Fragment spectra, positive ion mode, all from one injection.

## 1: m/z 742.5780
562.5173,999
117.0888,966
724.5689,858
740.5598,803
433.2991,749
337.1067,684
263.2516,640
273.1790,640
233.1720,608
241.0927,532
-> A weak lead: HexCer 36:2;O3, C42H79NO9, [M+H]+. Eluted at 6.5 min.

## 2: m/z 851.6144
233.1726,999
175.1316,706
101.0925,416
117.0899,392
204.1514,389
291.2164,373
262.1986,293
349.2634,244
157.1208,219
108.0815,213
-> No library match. Formula: undetermined. By mass alone: 108.0815 C7H10N+. Eluted at 6.7 min.

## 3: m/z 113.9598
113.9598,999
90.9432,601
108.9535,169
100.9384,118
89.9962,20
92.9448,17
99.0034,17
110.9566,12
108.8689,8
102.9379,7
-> Likely inorganic or metal-containing ion. A better scan would help confirm this. Eluted at 7.5 min.

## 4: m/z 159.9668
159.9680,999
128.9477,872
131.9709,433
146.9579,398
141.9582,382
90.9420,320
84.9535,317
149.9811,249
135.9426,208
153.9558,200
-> Likely inorganic or metal-containing ion. A better scan would help confirm this. Eluted at 7.6 min.

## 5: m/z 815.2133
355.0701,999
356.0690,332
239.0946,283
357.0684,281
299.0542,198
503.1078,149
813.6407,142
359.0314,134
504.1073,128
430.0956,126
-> Likely siloxane background ion. A better scan would help confirm this. Eluted at 6.8 min.

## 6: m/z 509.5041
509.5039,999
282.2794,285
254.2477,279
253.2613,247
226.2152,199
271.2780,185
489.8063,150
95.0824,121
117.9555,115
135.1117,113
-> Composition C32H65N2O2+; not identified further. A better scan would help confirm this. Eluted at 7.0 min.

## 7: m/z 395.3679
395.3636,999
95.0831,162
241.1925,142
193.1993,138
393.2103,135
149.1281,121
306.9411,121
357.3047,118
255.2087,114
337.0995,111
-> Tentative composition C29H47+. A better scan would help confirm this. Some main peaks are unassigned, so the spectrum may be mixed. Eluted at 6.5 min.

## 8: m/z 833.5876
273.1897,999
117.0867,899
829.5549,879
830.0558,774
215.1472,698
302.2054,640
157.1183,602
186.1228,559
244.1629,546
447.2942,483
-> Tentative composition C48H83NO8P+. The selected precursor is its M+1 isotope peak. Eluted at 6.5 min.

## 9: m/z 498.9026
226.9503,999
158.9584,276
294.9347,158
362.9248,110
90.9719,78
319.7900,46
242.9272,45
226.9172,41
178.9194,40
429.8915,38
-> Likely inorganic or metal-containing ion. Eluted at 7.5 min.

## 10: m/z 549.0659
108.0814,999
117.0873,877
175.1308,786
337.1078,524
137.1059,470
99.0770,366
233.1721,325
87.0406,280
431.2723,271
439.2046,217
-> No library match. Formula: undetermined. By mass alone: 108.0814 C7H10N+. Eluted at 6.6 min.

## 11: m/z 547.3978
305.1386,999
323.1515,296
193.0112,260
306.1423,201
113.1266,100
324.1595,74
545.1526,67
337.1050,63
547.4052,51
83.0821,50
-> C33H55O6+; most likely C33H54O6 as [M+H]+. No structure assigned. Eluted at 7.2 min.
Peaks: 193.0112 = C9H5O5+; 305.1386 = C17H21O5+
Ranked candidates for C33H54O6 [M+H]+: Tris(2-ethylhexyl)trimellitate, CCCCC(CC)COC(=O)c1ccc(C(=O)OCC(CC)CCCC)c(C(=O)OCC(CC)CCCC)c1, p=30%; trioctyl benzene-1,2,4-tricarboxylate, CCCCCCCCOC(=O)c1ccc(C(=O)OCCCCCCCC)c(C(=O)OCCCCCCCC)c1, p=14%; tris(6-methylheptyl) benzene-1,2,4-tricarboxylate, CC(C)CCCCCOC(=O)c1ccc(C(=O)OCCCCCC(C)C)c(C(=O)OCCCCCC(C)C)c1, p=9%; trioctan-2-yl benzene-1,2,4-tricarboxylate, CCCCCCC(C)OC(=O)c1ccc(C(=O)OC(C)CCCCCC)c(C(=O)OC(C)CCCCCC)c1, p=4%; something else, p=43%

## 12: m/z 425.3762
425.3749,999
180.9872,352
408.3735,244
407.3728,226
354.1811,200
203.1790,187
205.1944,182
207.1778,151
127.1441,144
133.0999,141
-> Composition C30H49O+; not identified further. A better scan would help confirm this. Eluted at 6.5 min.

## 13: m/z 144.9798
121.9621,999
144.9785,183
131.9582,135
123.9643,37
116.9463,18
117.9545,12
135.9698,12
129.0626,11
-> Likely inorganic or metal-containing ion. A better scan would help confirm this. Eluted at 7.5 min.

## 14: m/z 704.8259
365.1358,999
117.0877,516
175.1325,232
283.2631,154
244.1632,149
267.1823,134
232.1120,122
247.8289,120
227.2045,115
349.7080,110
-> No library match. Formula: undetermined. Eluted at 6.8 min.

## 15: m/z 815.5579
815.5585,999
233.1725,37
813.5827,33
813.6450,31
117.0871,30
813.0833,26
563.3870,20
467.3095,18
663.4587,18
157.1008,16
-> Tentative composition C46H81NaO8P+. This ion alone may not settle the call. Eluted at 6.4 min.

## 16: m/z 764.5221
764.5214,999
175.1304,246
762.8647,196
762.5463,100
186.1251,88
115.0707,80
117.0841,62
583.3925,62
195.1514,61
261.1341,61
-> Tentative composition C43H75NO8P+. A better scan would help confirm this. Eluted at 6.8 min.

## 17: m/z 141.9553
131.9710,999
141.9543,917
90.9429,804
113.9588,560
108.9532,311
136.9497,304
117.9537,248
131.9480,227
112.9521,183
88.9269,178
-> Likely inorganic or metal-containing ion. Eluted at 7.6 min.

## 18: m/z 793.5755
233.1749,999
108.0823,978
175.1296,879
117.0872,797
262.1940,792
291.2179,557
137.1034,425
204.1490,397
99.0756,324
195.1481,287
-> Tentative composition C46H82O8P+. This ion alone may not settle the call. Some main peaks are unassigned, so the spectrum may be mixed. Eluted at 6.4 min.

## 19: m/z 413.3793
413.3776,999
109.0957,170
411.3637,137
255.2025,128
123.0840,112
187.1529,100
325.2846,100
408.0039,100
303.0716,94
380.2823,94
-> Tentative composition C29H49O+. A better scan would help confirm this. Eluted at 7.2 min.

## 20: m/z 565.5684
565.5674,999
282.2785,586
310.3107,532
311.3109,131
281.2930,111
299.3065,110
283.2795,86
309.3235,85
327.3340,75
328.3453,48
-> Likely N-[2-(hexadecanoylamino)ethyl]octadecanamide, CCCCCCCCCCCCCCCCCC(=O)NCCNC(=O)CCCCCCCCCCCCCCC or a close isomer (C36H72N2O2, [M+H]+). Eluted at 7.4 min.
Peaks: 281.2930 = C18H37N2+; 282.2785 = C18H36NO+; 299.3065 = C18H39N2O+; 309.3235 = C20H41N2+; 310.3107 = C20H40NO+; 327.3340 = C20H43N2O+; 565.5674 = C36H73N2O2+ (precursor)
Ranked candidates for C36H72N2O2 [M+H]+: N-[2-(hexadecanoylamino)ethyl]octadecanamide, CCCCCCCCCCCCCCCCCC(=O)NCCNC(=O)CCCCCCCCCCCCCCC, p=72%; something else, p=28%

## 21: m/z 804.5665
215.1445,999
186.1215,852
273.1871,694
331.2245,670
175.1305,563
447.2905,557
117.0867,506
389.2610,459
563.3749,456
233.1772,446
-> Tentative composition C45H79N3O7P+. This ion alone may not settle the call. Eluted at 6.4 min.
Peaks: 186.1215 = C8H16N3O2+; 563.3749 = C28H56N2O7P+

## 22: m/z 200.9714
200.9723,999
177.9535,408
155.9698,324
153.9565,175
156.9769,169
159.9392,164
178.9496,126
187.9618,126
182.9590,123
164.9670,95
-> Likely inorganic or metal-containing ion. A better scan would help confirm this. Eluted at 7.5 min.

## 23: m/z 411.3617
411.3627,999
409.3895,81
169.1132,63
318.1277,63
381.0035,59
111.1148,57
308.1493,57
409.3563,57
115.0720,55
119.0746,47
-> Tentative composition C29H47O+. A better scan would help confirm this. Eluted at 6.6 min.

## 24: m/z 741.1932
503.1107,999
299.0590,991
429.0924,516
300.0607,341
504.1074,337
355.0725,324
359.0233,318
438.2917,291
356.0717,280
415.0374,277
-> Likely siloxane background ion. A better scan would help confirm this. Eluted at 6.4 min.

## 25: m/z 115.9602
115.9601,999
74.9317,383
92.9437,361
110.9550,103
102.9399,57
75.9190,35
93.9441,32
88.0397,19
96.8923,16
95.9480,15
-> Likely inorganic or metal-containing ion. Eluted at 7.5 min.

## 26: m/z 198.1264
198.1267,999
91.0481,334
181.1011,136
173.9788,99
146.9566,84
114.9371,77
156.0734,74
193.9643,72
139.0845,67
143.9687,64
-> Composition C14H16N+; not identified further. A better scan would help confirm this. Eluted at 7.5 min.

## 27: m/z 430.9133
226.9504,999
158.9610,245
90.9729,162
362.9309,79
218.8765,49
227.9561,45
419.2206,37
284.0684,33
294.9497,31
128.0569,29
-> Likely inorganic or metal-containing ion. Eluted at 7.5 min.

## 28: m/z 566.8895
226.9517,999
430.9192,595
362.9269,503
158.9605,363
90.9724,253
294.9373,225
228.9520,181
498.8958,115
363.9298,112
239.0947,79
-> Likely inorganic or metal-containing ion. Eluted at 7.5 min.

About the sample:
Organism or sample type: Homo sapiens
Mass spectrometer: maXis
Study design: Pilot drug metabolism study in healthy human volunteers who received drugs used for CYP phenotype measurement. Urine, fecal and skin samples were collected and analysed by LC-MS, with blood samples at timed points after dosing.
Clinical group: healthy
Material: skin
Data set: DrugMetabolism
Keywords: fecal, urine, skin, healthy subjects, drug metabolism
